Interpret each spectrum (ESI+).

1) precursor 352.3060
(89.0621 20),(91.0540 7) C7H7+,(99.0788 5),(107.0863 5) C8H11+,(121.1053 6),(123.0809 7) C8H11O+,(125.0952 5) C8H13O+,(127.1111 5) C8H15O+,(135.1031 5),(139.1006 6),(151.1235 5),(152.0332 5),(157.0848 4),(165.0703 5),(167.0988 5),(173.0564 5),(177.1119 9),(185.0953 5),(187.1158 5),(192.1446 5),(195.1208 28),(207.1760 5),(233.1369 5),(245.0943 6),(273.2403 9),(275.1075 5),(291.2521 13) C16H35O4+ loss of C2H7NO,(292.2512 8),(314.1752 5),(315.2332 4),(326.2054 6),(333.2106 5),(335.2217 8),(335.2787 100) C18H39O5+ loss of NH3,(336.2827 24),(343.2145 6)
Best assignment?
Ion formula probably C18H42NO5+. (p = 0.69). RT 376 s.
Possible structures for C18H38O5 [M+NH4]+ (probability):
- 2-[2-[2-(2-decoxyethoxy)ethoxy]ethoxy]ethanol, CCCCCCCCCCOCCOCCOCCOCCO 45%
- none of these 55%

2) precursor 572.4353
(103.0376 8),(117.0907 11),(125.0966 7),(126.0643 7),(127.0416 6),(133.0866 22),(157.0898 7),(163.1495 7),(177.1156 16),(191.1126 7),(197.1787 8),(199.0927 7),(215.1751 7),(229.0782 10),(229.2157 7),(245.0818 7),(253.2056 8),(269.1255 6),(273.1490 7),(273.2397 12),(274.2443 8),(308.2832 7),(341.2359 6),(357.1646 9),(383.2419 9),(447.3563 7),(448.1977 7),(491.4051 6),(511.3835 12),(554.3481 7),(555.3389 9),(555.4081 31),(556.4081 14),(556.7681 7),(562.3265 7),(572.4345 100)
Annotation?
Ion formula probably C28H62NO10+. This spectrum alone may not be enough to confirm it. RT 376 s.

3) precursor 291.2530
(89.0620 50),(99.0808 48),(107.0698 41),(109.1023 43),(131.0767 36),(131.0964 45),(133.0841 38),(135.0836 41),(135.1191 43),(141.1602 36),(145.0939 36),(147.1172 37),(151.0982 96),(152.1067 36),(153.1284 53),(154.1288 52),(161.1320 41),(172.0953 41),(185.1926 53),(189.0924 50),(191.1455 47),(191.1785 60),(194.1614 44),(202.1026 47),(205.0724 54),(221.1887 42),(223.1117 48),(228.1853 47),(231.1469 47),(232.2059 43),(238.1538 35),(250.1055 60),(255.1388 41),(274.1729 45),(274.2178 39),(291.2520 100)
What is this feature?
The ion is C16H35O4+. This scan alone may not settle the call. Much of the strong signal is not assigned to this ion. RT 377 s.

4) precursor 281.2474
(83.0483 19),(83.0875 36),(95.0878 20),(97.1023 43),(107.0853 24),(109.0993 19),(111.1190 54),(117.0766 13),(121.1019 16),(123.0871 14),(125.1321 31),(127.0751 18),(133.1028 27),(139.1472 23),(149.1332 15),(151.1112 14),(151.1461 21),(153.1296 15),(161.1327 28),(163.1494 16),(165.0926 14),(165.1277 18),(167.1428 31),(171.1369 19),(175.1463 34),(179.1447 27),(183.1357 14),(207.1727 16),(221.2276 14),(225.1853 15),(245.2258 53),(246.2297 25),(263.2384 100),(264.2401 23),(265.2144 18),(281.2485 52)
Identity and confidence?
The ion is C18H33O2+. This scan alone may not settle the call. RT 378 s.

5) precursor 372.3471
(78.0572 2),(97.1029 4),(107.0863 2),(109.1069 3),(121.0681 2),(123.1149 3),(233.2305 3),(283.2631 100) C18H35O2+ loss of C4H11NO,(284.2646 15),(285.2658 3),(310.3121 2),(324.1870 2),(337.3178 2),(341.2139 2),(353.2686 7),(353.2998 2),(354.3323 3),(370.2020 2),(372.3464 84) C22H46NO3+ precursor
Identity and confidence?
[M]+ of C22H46NO3; a weak lead is 2-hexadecanoyloxyethyl-(2-hydroxyethyl)-dimethylazanium, CCCCCCCCCCCCCCCC(=O)OCC[N+](C)(C)CCO or something close to it. (p = 0.57). RT 381 s.
Possible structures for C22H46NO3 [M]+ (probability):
- 2-hexadecanoyloxyethyl-(2-hydroxyethyl)-dimethylazanium, CCCCCCCCCCCCCCCC(=O)OCC[N+](C)(C)CCO 57%
- none of these 43%

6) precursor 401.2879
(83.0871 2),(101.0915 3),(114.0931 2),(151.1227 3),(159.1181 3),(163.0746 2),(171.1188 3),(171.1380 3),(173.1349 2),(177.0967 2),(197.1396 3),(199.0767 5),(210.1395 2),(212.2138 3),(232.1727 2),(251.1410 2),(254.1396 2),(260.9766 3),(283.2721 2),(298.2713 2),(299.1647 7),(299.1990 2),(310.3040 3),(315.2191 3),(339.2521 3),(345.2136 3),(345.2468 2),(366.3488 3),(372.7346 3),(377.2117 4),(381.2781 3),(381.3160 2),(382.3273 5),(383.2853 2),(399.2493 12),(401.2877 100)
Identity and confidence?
Ion formula probably C20H42NaO6+. This ion alone may not settle the call. RT 382 s.

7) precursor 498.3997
(89.0599 17) C4H9O2+,(109.1025 6),(111.1187 4),(131.0697 4),(133.0870 31),(134.0885 4),(135.0813 4) C9H11O+,(177.1121 19) C8H17O4+,(195.1182 3),(201.1598 4),(221.1406 12) C13H19NO2+•,(239.1465 10),(245.1348 5),(270.1477 3),(283.1749 14) C12H27O7+,(309.2341 5),(326.6975 4),(327.2017 100) C14H31O8+,(327.2739 5),(328.2011 19),(329.1998 4),(415.1818 5),(433.1920 3),(437.3499 4) C23H49O7+ loss of C2H7NO,(456.2120 4),(465.2935 3),(481.3166 4),(481.3755 21) C25H53O8+ loss of NH3,(482.3766 8),(483.2877 4),(483.3303 4),(483.3764 3),(495.2864 4),(495.5696 7),(496.3047 5),(498.4020 90) C25H56NO8+ precursor
Identity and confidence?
Ion formula probably C25H56NO8+. (p = 0.71). RT 384 s.

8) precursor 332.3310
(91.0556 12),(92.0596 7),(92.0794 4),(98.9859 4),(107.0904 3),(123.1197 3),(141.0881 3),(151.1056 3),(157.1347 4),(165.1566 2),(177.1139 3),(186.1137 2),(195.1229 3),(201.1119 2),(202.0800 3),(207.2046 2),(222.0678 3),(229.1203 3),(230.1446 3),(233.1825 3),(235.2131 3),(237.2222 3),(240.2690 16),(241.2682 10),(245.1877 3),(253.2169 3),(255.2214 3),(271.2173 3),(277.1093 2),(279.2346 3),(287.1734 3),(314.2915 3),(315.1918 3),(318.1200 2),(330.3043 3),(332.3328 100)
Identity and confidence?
[M]+ of C23H42N; a weak lead is Benzyl-dimethyl-tetradecylammonium, CCCCCCCCCCCCCC[N+](C)(C)Cc1ccccc1 or something close to it. RT 384 s.

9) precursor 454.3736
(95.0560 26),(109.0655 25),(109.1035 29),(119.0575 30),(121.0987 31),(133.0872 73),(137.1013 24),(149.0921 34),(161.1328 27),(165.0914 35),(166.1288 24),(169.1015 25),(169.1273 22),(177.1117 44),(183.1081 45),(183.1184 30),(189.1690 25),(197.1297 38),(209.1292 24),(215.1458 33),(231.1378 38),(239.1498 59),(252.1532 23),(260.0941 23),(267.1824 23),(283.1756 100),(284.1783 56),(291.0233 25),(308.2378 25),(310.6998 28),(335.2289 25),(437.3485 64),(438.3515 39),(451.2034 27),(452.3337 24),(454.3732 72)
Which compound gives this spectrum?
Ion formula probably C23H52NO7+. This scan alone may not settle the call. RT 388 s.

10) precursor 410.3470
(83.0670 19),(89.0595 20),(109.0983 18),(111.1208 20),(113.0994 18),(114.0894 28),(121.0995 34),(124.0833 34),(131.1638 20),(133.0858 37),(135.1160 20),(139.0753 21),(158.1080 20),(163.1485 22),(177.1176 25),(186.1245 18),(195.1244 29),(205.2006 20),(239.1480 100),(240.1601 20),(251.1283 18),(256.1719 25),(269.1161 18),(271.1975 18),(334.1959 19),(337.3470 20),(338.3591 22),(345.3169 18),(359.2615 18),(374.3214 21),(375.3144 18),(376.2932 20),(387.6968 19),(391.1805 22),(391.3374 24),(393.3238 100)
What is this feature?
Ion formula probably C21H48NO6+. Much of the strong signal is not assigned to this ion. RT 388 s.

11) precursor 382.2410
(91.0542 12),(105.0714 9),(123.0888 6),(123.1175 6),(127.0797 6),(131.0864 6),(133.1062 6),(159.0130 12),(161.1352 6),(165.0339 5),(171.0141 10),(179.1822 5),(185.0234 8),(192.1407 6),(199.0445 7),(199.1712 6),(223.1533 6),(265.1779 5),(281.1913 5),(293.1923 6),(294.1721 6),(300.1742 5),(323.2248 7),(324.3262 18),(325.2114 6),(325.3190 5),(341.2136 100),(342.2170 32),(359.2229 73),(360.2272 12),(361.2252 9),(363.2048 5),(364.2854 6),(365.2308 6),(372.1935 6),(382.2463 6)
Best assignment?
Low-mass fragments fit 131.0864 C10H11+, 123.1175 C9H15+, 91.0542 C7H7+. No confident formula. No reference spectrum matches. RT 389 s.

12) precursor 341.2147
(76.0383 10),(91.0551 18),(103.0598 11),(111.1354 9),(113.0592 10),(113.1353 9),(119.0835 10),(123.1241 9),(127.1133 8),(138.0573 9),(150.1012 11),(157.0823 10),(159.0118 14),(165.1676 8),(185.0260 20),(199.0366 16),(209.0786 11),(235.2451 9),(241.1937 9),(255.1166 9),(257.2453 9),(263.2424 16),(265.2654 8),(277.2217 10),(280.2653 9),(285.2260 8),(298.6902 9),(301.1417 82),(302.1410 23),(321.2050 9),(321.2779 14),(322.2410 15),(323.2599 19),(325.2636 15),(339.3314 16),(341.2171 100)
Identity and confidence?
Low-mass fragments fit 91.0551 C7H7+, 76.0383 C2H6NO2+. Often a marker: 91.0551 (benzyl or tropylium); isomers are possible. No confident formula. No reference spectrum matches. RT 391 s.

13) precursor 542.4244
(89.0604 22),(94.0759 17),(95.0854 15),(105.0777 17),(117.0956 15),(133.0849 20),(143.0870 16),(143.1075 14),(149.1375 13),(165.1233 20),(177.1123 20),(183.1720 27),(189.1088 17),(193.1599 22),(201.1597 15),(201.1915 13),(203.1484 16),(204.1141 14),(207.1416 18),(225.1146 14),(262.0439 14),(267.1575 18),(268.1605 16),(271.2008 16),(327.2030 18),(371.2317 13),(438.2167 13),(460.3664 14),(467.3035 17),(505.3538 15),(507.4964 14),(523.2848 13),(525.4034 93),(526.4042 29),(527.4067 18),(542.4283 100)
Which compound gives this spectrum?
Low-mass fragments fit 165.1233 C6H17N2O3+, 143.1075 C8H15O2+, 95.0854 C7H11+, 89.0604 C4H9O2+. Often a marker: 89.0604 (polyethylene glycol unit); isomers are possible. No confident formula. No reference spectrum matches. RT 391 s.

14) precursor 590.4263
(80.0563 6),(89.0603 7),(90.0656 5),(93.0721 7),(121.0661 13),(133.0852 20),(134.0918 7),(149.0976 8),(157.0997 5),(163.1128 8) C11H15O+,(165.0895 18),(165.1284 4) C11H17O+,(177.1134 4),(186.1407 4),(189.0815 4),(223.1503 5),(232.1363 4),(247.2061 23) C17H27O+,(266.1630 6),(289.1836 6) C21H23N+•,(291.2309 21) C19H31O2+,(292.2333 7),(297.2421 7) C18H33O3+,(311.8292 5),(434.2630 4),(511.3642 4) C29H51O7+ loss of C2H9NO2,(529.3733 11) C29H53O8+ loss of C2H7NO,(531.3314 6),(558.3828 5),(573.3986 52) C31H57O9+ loss of NH3,(574.4006 11),(575.4019 6),(587.3712 10),(588.3649 4),(588.3982 5),(590.4259 100) C31H60NO9+ precursor
What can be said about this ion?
[M+NH4]+ of C31H56O9; best candidate, uncertain: CCCCCCCCCc1ccc(OCCOCCOCCOCCOCCOCCOCCOCCO)cc1. (p = 0.69). RT 404 s.
Possible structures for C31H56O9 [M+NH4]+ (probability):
- CCCCCCCCCc1ccc(OCCOCCOCCOCCOCCOCCOCCOCCO)cc1 69%
- none of these 31%

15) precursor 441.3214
(89.0624 22),(95.0929 8),(121.0641 29) C8H9O+,(122.0698 16),(123.1220 8),(133.0880 36),(137.1372 9),(139.0847 8),(146.1123 8),(147.0770 11),(159.0668 8),(160.0864 8),(163.1469 10),(165.0918 30) C10H13O2+,(175.1128 9) C12H15O+,(177.1127 24),(201.0909 7) C13H13O2+,(209.1207 15),(215.0875 9),(219.1733 13) C15H23O+,(227.1307 9),(245.1409 8),(247.2047 13) C17H27O+,(251.1472 8),(291.2285 32),(295.1789 7),(315.1804 100) C16H27O6+,(316.1847 16),(317.1765 15),(325.2222 8),(405.3263 7),(423.3389 9),(425.3144 8),(435.3005 13),(439.3563 9),(441.3196 72) C25H45O6+ precursor
Which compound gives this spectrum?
Ion formula probably C25H45O6+. (p = 0.57). RT 404 s.
Possible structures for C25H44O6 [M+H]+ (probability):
- CCCCCCCCCc1ccc(OCCOCCOCCOCCOCCO)cc1 38%
- CCCCCCCCCc1ccccc1OCCOCCOCCOCCOCCO 4%
- none of these 58%

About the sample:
Species: Homo sapiens
MS platform: maXis
Preparation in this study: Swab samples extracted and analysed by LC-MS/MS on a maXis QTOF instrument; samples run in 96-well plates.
Material: skin of right hand
Title: Amazon skin and environmental samples
